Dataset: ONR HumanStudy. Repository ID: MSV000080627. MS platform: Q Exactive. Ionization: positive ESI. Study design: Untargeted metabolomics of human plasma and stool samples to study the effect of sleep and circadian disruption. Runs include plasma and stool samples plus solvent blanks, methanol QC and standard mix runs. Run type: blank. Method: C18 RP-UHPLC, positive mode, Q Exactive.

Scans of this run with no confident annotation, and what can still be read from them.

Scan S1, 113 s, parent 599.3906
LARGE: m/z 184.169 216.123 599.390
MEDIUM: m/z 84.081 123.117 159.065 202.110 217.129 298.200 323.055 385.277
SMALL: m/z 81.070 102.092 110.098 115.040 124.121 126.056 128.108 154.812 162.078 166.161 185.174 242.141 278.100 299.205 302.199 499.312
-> Tentative composition C31H55N2O9+.
Peak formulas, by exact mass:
- 81.070 C6H9+
- 84.081 C5H10N+
- 102.092 C5H12NO+
- 115.040 C5H7O3+
- 123.117 C9H15+
- 159.065 C7H11O4+
- 184.169 C11H22NO+
- 202.110 C12H14N2O+•
- 216.123 C10H18NO4+
- 298.200 C16H28NO4+
- 599.390 C31H55N2O9+ (precursor)

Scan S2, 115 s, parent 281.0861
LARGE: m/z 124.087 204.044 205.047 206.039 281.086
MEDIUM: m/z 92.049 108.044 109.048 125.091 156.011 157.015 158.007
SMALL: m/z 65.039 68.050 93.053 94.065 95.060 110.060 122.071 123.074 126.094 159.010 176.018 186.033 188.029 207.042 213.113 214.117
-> Unknown.

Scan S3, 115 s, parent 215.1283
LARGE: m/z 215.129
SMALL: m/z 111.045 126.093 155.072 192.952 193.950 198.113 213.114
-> Tentative composition C12H15N4+.
